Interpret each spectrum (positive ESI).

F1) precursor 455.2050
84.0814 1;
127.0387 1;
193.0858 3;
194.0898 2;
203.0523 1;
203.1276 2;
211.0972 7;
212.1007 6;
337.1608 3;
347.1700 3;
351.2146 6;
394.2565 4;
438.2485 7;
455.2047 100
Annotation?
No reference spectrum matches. No formula scored well. By mass alone: 84.0814 C5H10N+. Commonly read as 84.0814 (lysine or pipecolate immonium), though other structures fit. Eluted at 10.9 min.

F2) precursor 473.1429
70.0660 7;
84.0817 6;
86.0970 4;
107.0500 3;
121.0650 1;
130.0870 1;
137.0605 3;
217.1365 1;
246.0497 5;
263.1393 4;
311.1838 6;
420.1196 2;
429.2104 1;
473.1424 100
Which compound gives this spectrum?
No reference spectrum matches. No formula scored well. By mass alone: 107.0500 C7H7O+, 86.0970 C5H12N+, 84.0817 C5H10N+. Commonly read as 86.0970 (leucine or isoleucine immonium), 84.0817 (lysine or pipecolate immonium), though other structures fit. Eluted at 10.9 min.

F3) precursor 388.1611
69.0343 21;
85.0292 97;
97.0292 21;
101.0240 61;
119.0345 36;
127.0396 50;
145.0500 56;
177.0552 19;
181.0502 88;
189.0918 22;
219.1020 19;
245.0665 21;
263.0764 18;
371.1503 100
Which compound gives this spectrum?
Main product ions: 181.0502 C9H9O4+, 85.0292 C4H5O2+. Ion C17H26NO9+, likely [M+NH4]+ of C17H22O9; structure open. Confidence 0.78. Eluted at 11.0 min.

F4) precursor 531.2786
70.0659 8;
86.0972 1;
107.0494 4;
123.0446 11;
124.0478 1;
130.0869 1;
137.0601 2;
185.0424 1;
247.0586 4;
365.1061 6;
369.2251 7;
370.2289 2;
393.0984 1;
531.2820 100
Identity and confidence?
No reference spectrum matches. No formula scored well. By mass alone: 123.0446 C7H7O2+, 107.0494 C7H7O+, 70.0659 C4H8N+. Commonly read as 70.0659 (proline immonium), though other structures fit. Eluted at 11.0 min.

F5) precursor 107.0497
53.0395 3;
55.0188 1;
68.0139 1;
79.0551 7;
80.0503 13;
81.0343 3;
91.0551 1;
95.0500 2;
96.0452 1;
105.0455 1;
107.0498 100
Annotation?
Fragment formulas: 81.0343 C5H5O+, 79.0551 C6H7+, 53.0395 C4H5+. Ion formula C7H7O+; adduct and structure open. Confidence 0.98. Eluted at 11.0 min.

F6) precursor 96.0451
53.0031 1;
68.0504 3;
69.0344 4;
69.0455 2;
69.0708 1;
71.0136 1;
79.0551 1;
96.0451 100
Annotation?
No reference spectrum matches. No formula scored well. Mass differences fit HCN to 69.0344, CO to 68.0504. Eluted at 11.0 min.

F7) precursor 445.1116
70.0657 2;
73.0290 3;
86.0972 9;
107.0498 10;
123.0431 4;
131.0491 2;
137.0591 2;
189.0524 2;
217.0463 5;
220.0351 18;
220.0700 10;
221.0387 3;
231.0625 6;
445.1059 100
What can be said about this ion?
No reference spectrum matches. No formula scored well. By mass alone: 107.0498 C7H7O+, 86.0972 C5H12N+, 73.0290 C3H5O2+. Commonly read as 86.0972 (leucine or isoleucine immonium), though other structures fit. Eluted at 11.0 min.

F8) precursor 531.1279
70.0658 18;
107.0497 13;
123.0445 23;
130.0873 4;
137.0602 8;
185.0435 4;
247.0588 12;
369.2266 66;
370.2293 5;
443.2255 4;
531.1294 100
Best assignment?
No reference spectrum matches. No formula scored well. By mass alone: 123.0445 C7H7O2+, 107.0497 C7H7O+, 70.0658 C4H8N+. Commonly read as 70.0658 (proline immonium), though other structures fit. Eluted at 11.0 min.

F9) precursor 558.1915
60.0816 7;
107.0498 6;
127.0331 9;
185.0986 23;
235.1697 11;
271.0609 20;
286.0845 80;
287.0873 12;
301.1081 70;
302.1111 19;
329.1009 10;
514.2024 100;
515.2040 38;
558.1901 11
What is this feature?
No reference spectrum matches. Ranked ion formulas (unconfirmed): C27H32N3O8S+ 0.24. Mass differences fit CO2 to 514.2024. By mass alone: 107.0498 C7H7O+, 60.0816 C3H10N+. Eluted at 11.0 min.

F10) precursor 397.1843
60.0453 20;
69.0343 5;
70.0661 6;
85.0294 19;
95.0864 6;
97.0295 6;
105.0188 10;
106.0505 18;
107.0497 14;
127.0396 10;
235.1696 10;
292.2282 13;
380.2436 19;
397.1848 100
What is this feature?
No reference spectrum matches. No formula scored well. By mass alone: 107.0497 C7H7O+, 106.0505 C3H8NO3+, 105.0188 C3H5O4+. Eluted at 11.0 min.

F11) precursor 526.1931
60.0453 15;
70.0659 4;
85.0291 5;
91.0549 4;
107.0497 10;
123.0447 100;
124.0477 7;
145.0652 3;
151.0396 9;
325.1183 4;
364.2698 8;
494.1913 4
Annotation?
Fragment formulas: 123.0447 C7H7O2+, 107.0497 C7H7O+. Ion C24H32NO12+, likely [M+NH4]+ of C24H28O12; structure open. Confidence 0.74. Eluted at 11.0 min.

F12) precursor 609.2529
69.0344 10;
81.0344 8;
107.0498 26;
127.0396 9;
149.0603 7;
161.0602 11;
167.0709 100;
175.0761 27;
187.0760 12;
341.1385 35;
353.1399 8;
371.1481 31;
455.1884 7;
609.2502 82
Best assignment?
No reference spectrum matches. No formula scored well. By mass alone: 127.0396 C6H7O3+, 107.0498 C7H7O+, 81.0344 C5H5O+. Eluted at 11.0 min.

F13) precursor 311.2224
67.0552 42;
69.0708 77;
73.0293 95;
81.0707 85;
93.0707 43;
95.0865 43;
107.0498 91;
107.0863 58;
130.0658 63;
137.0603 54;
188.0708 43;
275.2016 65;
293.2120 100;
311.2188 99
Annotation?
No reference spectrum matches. No formula scored well. Mass differences fit H2O to 293.2120, 2 H2O to 275.2016. By mass alone: 130.0658 C9H8N+, 107.0498 C7H7O+, 81.0707 C6H9+. Commonly read as 130.0658 (indole methylene), though other structures fit. Eluted at 11.0 min.

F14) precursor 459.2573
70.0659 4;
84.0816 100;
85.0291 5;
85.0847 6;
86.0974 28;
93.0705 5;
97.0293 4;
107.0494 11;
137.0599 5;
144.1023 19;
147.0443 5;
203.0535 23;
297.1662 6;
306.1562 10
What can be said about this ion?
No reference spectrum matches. No formula scored well. By mass alone: 144.1023 C7H14NO2+, 86.0974 C5H12N+, 84.0816 C5H10N+. Commonly read as 86.0974 (leucine or isoleucine immonium), 84.0816 (lysine or pipecolate immonium), though other structures fit. Eluted at 11.0 min.

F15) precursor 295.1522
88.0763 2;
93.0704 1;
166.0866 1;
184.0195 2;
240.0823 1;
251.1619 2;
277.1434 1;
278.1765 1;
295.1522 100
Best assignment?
Ion formula C14H24NaO5+; adduct and structure open. This ion alone may not settle the call. Eluted at 11.0 min.

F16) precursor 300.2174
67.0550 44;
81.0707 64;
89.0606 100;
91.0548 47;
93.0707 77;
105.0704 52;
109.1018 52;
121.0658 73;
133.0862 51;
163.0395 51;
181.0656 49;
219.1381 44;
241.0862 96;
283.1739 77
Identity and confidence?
Ion formula probably C16H30NO4+. A better scan would help confirm this. Confidence 0.79. Eluted at 11.0 min.

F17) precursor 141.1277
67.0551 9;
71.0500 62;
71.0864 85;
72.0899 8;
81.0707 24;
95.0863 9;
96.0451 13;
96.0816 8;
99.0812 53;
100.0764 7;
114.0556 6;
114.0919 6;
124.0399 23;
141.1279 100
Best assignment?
Fragments: 71.0864 C5H11+, 71.0500 C4H7O+. Ion C9H17O+, likely [M+H]+ of C9H16O; structure open. Confidence 0.72. Eluted at 11.0 min.
Ranked candidates for C9H16O [M+H]+: 0.12 1-Nonen-4-one, C=CCC(=O)CCCCC; 0.88 other

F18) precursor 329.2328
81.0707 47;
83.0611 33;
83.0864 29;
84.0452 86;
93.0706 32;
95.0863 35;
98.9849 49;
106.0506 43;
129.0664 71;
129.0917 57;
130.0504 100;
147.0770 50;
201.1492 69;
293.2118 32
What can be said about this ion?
Ion formula probably C18H33O5+. This ion alone may not settle the call. Some main peaks are unassigned, so the spectrum may be mixed. Eluted at 11.0 min.

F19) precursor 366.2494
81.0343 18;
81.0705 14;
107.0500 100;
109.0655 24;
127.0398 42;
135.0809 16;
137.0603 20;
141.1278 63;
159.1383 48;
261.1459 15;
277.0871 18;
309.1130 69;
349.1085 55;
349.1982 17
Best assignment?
Ion formula probably C17H36NO7+. Confidence 0.51. Eluted at 11.1 min.

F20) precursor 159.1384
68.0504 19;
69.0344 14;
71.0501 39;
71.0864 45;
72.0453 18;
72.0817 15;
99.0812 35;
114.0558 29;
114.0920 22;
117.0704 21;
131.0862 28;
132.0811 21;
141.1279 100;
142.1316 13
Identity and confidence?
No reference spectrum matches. No formula scored well. Mass differences fit H2O to 141.1279. By mass alone: 141.1279 C9H17O+, 114.0920 C6H12NO+, 99.0812 C6H11O+. Eluted at 11.1 min.

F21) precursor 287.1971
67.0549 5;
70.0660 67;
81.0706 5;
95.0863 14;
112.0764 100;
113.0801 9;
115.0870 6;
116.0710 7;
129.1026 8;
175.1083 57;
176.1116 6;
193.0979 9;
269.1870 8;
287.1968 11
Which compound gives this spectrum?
Peaks explained: 175.1083 C7H15N2O3+, 112.0764 C6H10NO+, 70.0660 C4H8N+. Ion C14H27N2O4+, likely [M+H]+ of C14H26N2O4; structure open. Likely class: Carboxylic acids and derivatives. Confidence 0.83. Eluted at 11.1 min.
Ranked candidates for C14H26N2O4 [M+H]+: 0.05 CCCCCCC(=O)NCCCC(NC(C)=O)C(=O)O (in silico); 0.05 CCCCCCC(=O)NC(CCCNC(C)=O)C(=O)O (in silico); 0.90 other

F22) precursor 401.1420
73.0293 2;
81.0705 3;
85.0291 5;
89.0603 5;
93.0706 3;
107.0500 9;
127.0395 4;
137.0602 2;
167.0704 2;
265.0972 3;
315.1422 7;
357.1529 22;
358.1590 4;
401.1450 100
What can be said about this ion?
Ion formula probably C16H26NaO10+. This ion alone may not settle the call. Confidence 0.74. Eluted at 11.1 min.

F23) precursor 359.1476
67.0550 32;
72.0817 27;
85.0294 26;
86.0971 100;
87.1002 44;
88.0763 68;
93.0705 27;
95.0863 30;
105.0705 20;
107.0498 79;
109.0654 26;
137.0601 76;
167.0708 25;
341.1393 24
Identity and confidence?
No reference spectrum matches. No formula scored well. Mass differences fit H2O to 341.1393. By mass alone: 107.0498 C7H7O+, 88.0763 C4H10NO+, 86.0971 C5H12N+. Commonly read as 86.0971 (leucine or isoleucine immonium), though other structures fit. Eluted at 11.1 min.

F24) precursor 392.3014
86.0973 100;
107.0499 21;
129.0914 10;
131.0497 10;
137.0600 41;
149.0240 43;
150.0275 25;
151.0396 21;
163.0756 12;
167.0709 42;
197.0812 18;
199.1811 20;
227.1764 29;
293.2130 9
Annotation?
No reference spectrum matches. No formula scored well. By mass alone: 129.0914 C7H13O2+, 107.0499 C7H7O+, 86.0973 C5H12N+. Commonly read as 86.0973 (leucine or isoleucine immonium), though other structures fit. Eluted at 11.1 min.

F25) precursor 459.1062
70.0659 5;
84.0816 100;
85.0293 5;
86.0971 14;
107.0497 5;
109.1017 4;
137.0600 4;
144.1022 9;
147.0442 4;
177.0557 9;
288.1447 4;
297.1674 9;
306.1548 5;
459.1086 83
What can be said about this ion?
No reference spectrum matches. No formula scored well. By mass alone: 107.0497 C7H7O+, 86.0971 C5H12N+, 84.0816 C5H10N+. Commonly read as 84.0816 (lysine or pipecolate immonium), though other structures fit. Eluted at 11.1 min.

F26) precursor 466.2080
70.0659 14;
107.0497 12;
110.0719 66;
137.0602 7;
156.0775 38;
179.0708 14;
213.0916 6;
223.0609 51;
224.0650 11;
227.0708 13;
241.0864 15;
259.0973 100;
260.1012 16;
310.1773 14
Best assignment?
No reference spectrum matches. No formula scored well. By mass alone: 156.0775 C6H10N3O2+, 110.0719 C5H8N3+, 70.0659 C4H8N+. Commonly read as 110.0719 (histidine immonium), though other structures fit. Eluted at 11.1 min.

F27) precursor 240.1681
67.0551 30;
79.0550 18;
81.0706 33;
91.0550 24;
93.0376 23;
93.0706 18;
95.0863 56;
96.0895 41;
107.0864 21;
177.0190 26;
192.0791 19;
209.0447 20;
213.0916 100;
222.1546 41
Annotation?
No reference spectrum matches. No formula scored well. Eluted at 11.1 min.

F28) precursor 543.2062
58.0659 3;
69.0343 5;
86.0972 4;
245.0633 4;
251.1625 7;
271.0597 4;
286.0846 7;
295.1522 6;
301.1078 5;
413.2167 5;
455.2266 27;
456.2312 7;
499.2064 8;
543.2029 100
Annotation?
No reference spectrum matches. No formula scored well. By mass alone: 86.0972 C5H12N+, 69.0343 C4H5O+. Commonly read as 86.0972 (leucine or isoleucine immonium), though other structures fit. Eluted at 11.1 min.

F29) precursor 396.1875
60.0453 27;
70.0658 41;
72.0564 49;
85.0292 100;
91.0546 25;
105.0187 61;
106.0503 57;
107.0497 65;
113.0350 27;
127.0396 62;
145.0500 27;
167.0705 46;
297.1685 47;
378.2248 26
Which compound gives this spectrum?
Fragments: 127.0396 C6H7O3+, 107.0497 C7H7O+, 105.0187 C3H5O4+, 85.0292 C4H5O2+. Ion formula probably C16H30NO10+. Confidence 0.77. Eluted at 11.1 min.

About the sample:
Species: Cyrtopodium glutiniferum
Mass spectrometer: Q Exactive Plus
Preparation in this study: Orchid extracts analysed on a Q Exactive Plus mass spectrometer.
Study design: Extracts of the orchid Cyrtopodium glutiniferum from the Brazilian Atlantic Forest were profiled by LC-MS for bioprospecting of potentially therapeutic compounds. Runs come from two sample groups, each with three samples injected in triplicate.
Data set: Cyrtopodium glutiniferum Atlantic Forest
